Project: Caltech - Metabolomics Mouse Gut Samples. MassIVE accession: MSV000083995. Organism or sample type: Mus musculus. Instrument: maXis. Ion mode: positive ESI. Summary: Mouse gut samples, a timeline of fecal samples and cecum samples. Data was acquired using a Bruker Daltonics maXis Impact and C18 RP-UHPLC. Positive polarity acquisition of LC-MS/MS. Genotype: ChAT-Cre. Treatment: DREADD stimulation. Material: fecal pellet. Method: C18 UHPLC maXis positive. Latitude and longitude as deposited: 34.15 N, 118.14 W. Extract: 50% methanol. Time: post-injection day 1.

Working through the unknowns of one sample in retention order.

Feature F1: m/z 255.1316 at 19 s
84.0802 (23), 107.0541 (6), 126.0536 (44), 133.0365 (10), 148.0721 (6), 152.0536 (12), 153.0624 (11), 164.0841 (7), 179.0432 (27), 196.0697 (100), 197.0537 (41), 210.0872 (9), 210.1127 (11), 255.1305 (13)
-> Tentative composition C12H19N2O4+. This spectrum alone may not be enough to confirm it. Confidence 0.74.
Possible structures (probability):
  NC(CCCC[n+]1cc(O)cc(CO)c1)C(=O)O as [M]+ (0.08)
  Pyridosine, Cc1cc(=O)c(O)cn1CCCCC(N)C(=O)O as [M+H]+ (0.06)
  Cc1c(O)c(=O)ccn1CCCCC(N)C(=O)O as [M+H]+ (0.03)
  not listed (0.83)

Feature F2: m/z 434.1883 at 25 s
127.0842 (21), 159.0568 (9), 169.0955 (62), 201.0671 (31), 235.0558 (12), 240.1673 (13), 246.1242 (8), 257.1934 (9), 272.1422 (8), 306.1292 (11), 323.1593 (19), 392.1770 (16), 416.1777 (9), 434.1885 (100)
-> Mass differences fit C2H2O to 392.1770. Ion C17H32N5O4S2+, likely [M+H]+ of C17H31N5O4S2; structure open. Class: Carboxylic acids and derivatives. Confidence 0.83.

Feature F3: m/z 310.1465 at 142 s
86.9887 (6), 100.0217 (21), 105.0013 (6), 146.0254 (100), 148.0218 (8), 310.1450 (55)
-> Tentative composition C16H24NO3S+. Confidence 0.56.
Possible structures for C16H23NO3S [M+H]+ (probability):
  CCC(C)(C)c1ccc(OCC2NC(C(=O)O)CS2)cc1 (0.10)
  Cc1ccc(C(C)(C)C)c(OCC2NC(C(=O)O)CS2)c1 (0.08)
  not listed (0.82)
